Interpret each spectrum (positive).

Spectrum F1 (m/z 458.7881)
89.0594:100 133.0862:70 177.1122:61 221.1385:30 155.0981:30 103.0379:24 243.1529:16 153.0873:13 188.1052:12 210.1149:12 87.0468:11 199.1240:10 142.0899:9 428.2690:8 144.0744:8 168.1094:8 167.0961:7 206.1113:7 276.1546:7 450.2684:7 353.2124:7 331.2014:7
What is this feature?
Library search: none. Formula: undetermined. Fragments with one fitting formula: 103.0379 C4H7O3+, 89.0594 C4H9O2+. Retention 3.4 min.

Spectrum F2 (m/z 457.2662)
89.0591:100[C4H9O2+] 133.0859:91 177.1124:62[C8H17O4+] 155.0995:30 87.0437:28[C4H7O2+] 103.0389:28[C4H7O3+] 221.1389:27[C10H21O5+] 124.0797:19 199.1255:18 102.0687:14 80.0532:11 131.0695:11[C6H11O3+] 146.0952:11 107.0691:8[C4H11O3+] 175.0965:7[C8H15O4+] 243.1550:6 134.0892:6 104.0440:6 144.0785:5 239.1523:5 109.0581:5 90.0621:5
Annotation?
Best ion formula, uncertain: C20H41O11+. This scan alone may not settle the call. Retention 3.4 min.

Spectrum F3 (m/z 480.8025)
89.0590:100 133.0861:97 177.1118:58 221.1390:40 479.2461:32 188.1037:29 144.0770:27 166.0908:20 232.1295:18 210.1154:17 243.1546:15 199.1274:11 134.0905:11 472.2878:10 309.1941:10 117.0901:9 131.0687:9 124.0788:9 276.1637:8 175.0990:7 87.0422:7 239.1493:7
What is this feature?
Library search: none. Formula: undetermined. Fragments with one fitting formula: 89.0590 C4H9O2+. Retention 3.4 min.

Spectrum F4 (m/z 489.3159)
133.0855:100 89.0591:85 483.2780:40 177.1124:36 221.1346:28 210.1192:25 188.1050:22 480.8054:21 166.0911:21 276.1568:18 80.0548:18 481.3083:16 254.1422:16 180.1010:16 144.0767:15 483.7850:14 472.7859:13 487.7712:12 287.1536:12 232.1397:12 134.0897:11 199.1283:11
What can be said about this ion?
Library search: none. Formula: undetermined. Fragments with one fitting formula: 89.0591 C4H9O2+. Retention 3.4 min.

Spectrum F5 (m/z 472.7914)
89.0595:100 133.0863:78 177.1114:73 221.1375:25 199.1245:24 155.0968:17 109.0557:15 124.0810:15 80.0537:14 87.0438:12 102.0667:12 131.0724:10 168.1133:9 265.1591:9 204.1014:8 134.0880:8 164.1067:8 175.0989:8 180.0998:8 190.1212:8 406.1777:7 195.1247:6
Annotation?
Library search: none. Formula: undetermined. Fragments with one fitting formula: 89.0595 C4H9O2+, 87.0438 C4H7O2+. Retention 3.5 min.

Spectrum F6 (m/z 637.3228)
343.1673:100 344.1729:75 637.3228:49[C34H45N4O8+ (precursor)] 635.3117:25 345.1793:13[C19H25N2O4+] 469.2497:11 512.2449:10[C32H34NO5+] 284.1513:9 271.1455:7 269.1276:6[C16H17N2O2+] 513.2448:5[C29H37O8+] 164.0706:4 285.1557:4 181.1101:4 511.2385:4 180.1032:3 130.1417:3 329.1395:3 208.1149:3 286.1282:3 510.2191:3 272.1462:2
What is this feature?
C34H45N4O8+; most likely C17H22N2O4 as [2M+H]+. No structure assigned. Another ion of the same compound would help confirm this. Retention 3.5 min.

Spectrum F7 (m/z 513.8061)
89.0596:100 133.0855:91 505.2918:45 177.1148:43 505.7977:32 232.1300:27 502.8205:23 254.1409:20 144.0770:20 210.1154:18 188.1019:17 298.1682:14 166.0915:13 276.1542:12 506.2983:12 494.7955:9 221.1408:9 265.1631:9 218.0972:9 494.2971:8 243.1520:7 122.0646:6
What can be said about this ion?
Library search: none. Formula: undetermined. Fragments with one fitting formula: 89.0596 C4H9O2+. Retention 3.5 min.

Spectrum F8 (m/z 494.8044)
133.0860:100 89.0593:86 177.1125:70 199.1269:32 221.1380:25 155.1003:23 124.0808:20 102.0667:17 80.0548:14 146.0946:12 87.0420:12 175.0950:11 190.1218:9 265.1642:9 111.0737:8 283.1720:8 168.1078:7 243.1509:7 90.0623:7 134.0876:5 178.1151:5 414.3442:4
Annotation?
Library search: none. Formula: undetermined. Fragments with one fitting formula: 89.0593 C4H9O2+. Retention 3.5 min.

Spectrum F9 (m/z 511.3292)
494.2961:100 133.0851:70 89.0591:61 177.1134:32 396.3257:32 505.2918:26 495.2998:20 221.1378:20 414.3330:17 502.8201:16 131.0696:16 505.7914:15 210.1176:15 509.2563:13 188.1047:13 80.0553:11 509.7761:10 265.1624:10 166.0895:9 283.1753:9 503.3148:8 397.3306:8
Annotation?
Best ion formula, uncertain: C28H47O8+. This scan alone may not settle the call. Retention 3.5 min.

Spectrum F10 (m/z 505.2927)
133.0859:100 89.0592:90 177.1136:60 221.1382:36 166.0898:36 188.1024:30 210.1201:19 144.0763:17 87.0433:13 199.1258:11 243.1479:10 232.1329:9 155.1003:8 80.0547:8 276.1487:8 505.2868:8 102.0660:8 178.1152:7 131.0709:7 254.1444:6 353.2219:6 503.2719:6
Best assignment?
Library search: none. Formula: undetermined. Fragments with one fitting formula: 131.0709 C6H11O3+, 89.0592 C4H9O2+, 87.0433 C4H7O2+. Retention 3.5 min.

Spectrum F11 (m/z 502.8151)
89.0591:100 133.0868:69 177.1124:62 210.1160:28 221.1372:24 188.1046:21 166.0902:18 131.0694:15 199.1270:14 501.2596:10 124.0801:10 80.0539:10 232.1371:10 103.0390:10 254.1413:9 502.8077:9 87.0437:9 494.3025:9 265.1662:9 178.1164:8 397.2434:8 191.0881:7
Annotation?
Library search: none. Formula: undetermined. Fragments with one fitting formula: 103.0390 C4H7O3+, 89.0591 C4H9O2+, 87.0437 C4H7O2+. Retention 3.5 min.

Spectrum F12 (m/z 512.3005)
494.2946:100[C27H44NO5S+ (loss of H2O)] 396.3254:38 495.2938:37 89.0604:34 133.0860:30 177.1118:25 414.3354:15[C27H44NO2+ (loss of H2O4S)] 210.1185:12 87.0421:12 505.2919:11 188.1031:9 397.3295:9 221.1375:8 199.1239:8 166.0917:8 496.2967:8 103.0379:7[C4H7O3+] 155.0983:7 232.1274:7 161.1253:7 147.1183:7 144.0770:6
Best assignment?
Best ion formula, uncertain: C27H46NO6S+. This scan alone may not settle the call. Retention 3.5 min.

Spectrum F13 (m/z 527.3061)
133.0860:100 89.0588:88[C4H9O2+] 177.1122:55[C8H17O4+] 166.0909:33 188.1045:29 221.1396:19 144.0771:19 210.1161:17 254.1430:14 243.1525:12 232.1288:12 87.0431:10[C4H7O2+] 265.1670:9 516.3109:8 102.0669:8 90.0628:7 525.2881:7 134.0891:6 527.3055:6[C24H47O12+ (precursor)] 524.8362:6 524.2742:6 199.1255:5
What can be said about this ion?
Best ion formula, uncertain: C24H47O12+. This scan alone may not settle the call. Retention 3.5 min.
Possible structures for C24H46O12 [M+H]+ (probability): C#COCCOCCOCCOCCOCCOCCOCCOCCOCCOCCOCCO, p=0.11 | C=C(C)C(=O)OCCOCCOCCOCCOCCOCCOCCOCCOCCOCCO, p=0.05 | something else, p=0.84

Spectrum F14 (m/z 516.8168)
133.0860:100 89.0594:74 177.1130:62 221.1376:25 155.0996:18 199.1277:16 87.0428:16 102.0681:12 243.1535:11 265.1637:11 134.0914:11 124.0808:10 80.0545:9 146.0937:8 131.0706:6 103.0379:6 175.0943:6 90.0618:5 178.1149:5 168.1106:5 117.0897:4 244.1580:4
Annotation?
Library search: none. Formula: undetermined. Fragments with one fitting formula: 131.0706 C6H11O3+, 103.0379 C4H7O3+, 89.0594 C4H9O2+. Retention 3.5 min.

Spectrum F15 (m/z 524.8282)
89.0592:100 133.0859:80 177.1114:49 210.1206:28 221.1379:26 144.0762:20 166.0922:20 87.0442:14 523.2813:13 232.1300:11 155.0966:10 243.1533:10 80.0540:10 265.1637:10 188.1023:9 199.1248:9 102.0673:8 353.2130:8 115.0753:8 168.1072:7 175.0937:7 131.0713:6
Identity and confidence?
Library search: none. Formula: undetermined. Fragments with one fitting formula: 144.0762 C5H10N3O2+, 89.0592 C4H9O2+, 87.0442 C4H7O2+. Retention 3.5 min.

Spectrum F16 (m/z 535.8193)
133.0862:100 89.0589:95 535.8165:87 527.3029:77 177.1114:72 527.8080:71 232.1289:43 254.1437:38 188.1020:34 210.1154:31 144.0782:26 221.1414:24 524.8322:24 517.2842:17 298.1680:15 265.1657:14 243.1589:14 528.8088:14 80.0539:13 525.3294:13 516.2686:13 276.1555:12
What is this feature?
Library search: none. Formula: undetermined. Fragments with one fitting formula: 89.0589 C4H9O2+. Retention 3.5 min.

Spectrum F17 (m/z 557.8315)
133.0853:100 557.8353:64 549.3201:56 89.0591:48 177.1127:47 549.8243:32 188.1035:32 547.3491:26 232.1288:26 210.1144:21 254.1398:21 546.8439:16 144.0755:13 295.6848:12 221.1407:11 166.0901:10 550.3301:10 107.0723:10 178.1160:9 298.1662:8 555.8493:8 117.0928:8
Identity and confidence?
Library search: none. Formula: undetermined. Fragments with one fitting formula: 144.0755 C5H10N3O2+, 89.0591 C4H9O2+. Retention 3.5 min.

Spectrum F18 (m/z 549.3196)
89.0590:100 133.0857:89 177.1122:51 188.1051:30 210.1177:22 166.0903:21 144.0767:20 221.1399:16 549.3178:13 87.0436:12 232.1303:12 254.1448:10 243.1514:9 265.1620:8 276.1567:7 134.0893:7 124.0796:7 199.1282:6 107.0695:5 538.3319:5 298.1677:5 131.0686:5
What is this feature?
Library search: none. Formula: undetermined. Fragments with one fitting formula: 107.0695 C4H11O3+, 89.0590 C4H9O2+, 87.0436 C4H7O2+. Retention 3.5 min.

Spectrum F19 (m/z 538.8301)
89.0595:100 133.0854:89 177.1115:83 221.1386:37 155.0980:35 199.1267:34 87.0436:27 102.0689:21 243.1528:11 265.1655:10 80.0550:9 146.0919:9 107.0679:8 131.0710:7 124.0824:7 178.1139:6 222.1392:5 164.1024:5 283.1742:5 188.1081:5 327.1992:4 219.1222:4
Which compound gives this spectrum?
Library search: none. Formula: undetermined. Fragments with one fitting formula: 131.0710 C6H11O3+, 89.0595 C4H9O2+, 87.0436 C4H7O2+. Retention 3.6 min.

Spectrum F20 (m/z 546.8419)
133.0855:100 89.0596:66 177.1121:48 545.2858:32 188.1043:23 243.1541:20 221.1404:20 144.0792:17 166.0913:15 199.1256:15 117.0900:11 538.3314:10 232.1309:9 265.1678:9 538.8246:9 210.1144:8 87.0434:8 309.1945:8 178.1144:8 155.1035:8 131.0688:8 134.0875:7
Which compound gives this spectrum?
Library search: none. Formula: undetermined. Fragments with one fitting formula: 89.0596 C4H9O2+, 87.0434 C4H7O2+. Retention 3.6 min.

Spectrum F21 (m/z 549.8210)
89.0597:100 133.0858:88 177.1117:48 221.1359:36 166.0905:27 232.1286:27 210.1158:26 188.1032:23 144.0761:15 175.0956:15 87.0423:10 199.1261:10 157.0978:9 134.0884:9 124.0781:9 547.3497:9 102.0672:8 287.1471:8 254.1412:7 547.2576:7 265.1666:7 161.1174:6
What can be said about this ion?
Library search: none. Formula: undetermined. Fragments with one fitting formula: 161.1174 C8H17O3+, 144.0761 C5H10N3O2+, 89.0597 C4H9O2+. Retention 3.6 min.

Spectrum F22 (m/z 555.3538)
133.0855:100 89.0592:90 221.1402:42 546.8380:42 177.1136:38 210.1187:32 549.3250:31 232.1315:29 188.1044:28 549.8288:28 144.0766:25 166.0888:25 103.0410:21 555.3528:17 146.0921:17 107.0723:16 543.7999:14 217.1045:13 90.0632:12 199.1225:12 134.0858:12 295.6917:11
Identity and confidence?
Best ion formula, uncertain: C30H51O9+. This scan alone may not settle the call. Much of the strong signal is not assigned to this ion. Retention 3.6 min.

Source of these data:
Organism: Homo sapiens
Acquired on: maXis
Study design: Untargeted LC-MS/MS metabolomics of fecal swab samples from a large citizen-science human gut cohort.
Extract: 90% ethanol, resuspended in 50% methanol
Material: feces
Clinical group: healthy
Project: AmericanGut3K dataset
Keywords: Fecal
